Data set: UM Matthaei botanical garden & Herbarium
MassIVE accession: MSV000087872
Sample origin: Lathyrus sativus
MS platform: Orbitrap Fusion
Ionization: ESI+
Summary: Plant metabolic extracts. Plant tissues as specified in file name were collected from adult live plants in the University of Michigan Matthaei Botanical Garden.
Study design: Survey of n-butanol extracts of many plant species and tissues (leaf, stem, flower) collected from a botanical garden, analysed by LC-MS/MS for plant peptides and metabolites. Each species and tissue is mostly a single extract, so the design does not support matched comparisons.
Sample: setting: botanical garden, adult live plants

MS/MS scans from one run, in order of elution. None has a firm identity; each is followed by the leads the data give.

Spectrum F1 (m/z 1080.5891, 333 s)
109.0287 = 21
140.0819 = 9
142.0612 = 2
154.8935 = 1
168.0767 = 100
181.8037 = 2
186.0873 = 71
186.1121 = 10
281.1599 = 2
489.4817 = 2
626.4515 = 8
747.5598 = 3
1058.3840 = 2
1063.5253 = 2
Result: Low-mass fragments fit 168.0767 C7H10N3O2+, 140.0819 C6H10N3O+. No confident formula. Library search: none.

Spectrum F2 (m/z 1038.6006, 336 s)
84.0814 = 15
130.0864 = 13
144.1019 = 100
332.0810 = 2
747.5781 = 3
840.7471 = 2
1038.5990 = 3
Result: Tentative composition C56H80N9O10+. Another ion of the same compound would help confirm this. Estimated probability 0.66.
Annotated peaks: 84.0814 C5H10N+; 130.0864 C6H12NO2+; 144.1019 C7H14NO2+; 1038.5990 C56H80N9O10+ (precursor)

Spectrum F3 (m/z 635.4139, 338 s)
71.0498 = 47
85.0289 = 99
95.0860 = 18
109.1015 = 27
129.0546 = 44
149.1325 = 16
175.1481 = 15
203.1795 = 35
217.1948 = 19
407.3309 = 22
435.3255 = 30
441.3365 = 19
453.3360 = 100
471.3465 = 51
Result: C36H59O9+; most likely C36H58O9 as [M+H]+. No structure assigned. Class: Prenol lipids. Estimated probability 0.89.
Structure candidates for C36H58O9 [M+H]+, most likely first: CC1OC(OC2C(O)CC3(C)C(CCC4(C)C3CC=C3C5CC(C)(C)CCC5(C(=O)O)CCC34C)C2(C)CO)C(O)C(O)C1O (in silico) 11%; not listed 89%
Annotated peaks: 71.0498 C4H7O+; 85.0289 C4H5O2+; 95.0860 C7H11+; 109.1015 C8H13+; 129.0546 C6H9O3+; 149.1325 C11H17+; 175.1481 C13H19+; 203.1795 C15H23+; 217.1948 C16H25+; 407.3309 C29H43O+; 441.3365 C29H45O3+; 453.3360 C30H45O3+; 471.3465 C30H47O4+

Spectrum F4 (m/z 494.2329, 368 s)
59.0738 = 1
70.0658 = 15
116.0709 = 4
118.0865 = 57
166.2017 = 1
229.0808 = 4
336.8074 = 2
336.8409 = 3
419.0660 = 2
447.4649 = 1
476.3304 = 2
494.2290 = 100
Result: Formula candidates: C32H32NO4+, score 0.60. The first would be C32H31NO4 as [M+H]+. If C32H32NO4+: fragments: 118.0865 C5H12NO2+, 116.0709 C5H10NO2+, 70.0658 C4H8N+. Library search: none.

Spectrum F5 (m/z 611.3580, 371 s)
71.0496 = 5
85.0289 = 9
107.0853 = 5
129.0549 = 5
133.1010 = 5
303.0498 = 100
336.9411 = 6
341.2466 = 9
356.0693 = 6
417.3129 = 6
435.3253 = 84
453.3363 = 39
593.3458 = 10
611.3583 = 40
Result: Neutral losses: C6H8O6 to 435.3253. Formula candidates: C36H51O8+, score 0.82. The first would be C36H50O8 as [M+H]+. If C36H51O8+: peaks explained: 593.3458 C36H49O7+, 453.3363 C30H45O3+, 435.3253 C30H43O2+, 341.2466 C23H33O2+, 303.0498 C15H11O7+, 133.1010 C10H13+, 129.0549 C6H9O3+, 107.0853 C8H11+, 85.0289 C4H5O2+, 71.0496 C4H7O+. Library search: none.

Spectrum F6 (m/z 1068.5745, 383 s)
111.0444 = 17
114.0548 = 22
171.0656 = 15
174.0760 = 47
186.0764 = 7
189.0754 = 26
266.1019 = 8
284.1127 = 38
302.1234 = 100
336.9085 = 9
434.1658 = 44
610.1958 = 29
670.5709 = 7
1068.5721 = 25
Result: Tentative composition C52H87NNaO20+. Another ion of the same compound would help confirm this. Estimated probability 0.81.
Annotated peaks: 111.0444 C6H7O2+; 114.0548 C5H8NO2+; 171.0656 C8H11O4+; 174.0760 C7H12NO4+; 186.0764 C8H12NO4+; 189.0754 C8H13O5+; 610.1958 C22H37NNaO17+; 1068.5721 C52H87NNaO20+ (precursor)

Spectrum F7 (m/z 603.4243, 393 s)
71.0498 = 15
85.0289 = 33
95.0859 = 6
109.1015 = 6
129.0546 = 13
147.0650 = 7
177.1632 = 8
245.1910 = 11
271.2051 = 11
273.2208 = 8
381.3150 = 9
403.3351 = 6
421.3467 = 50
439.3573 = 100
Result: C36H59O7+; most likely C36H58O7 as [M+H]+. No structure assigned. Class: Prenol lipids. Estimated probability 0.80.
Annotated peaks: 71.0498 C4H7O+; 85.0289 C4H5O2+; 95.0859 C7H11+; 109.1015 C8H13+; 129.0546 C6H9O3+; 147.0650 C6H11O4+; 177.1632 C13H21+; 245.1910 C17H25O+; 271.2051 C19H27O+; 273.2208 C19H29O+; 381.3150 C27H41O+; 421.3467 C30H45O+; 439.3573 C30H47O2+

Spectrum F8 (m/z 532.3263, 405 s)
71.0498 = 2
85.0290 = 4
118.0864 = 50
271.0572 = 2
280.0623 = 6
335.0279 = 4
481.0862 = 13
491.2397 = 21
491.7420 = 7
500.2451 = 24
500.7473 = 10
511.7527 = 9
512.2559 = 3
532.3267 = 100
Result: Tentative composition C30H46NO7+.

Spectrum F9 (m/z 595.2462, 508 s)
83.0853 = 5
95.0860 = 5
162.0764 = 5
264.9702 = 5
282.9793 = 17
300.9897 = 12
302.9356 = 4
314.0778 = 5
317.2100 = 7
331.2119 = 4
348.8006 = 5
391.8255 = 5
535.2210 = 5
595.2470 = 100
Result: Low-mass fragments fit 95.0860 C7H11+, 83.0853 C6H11+. No confident formula. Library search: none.
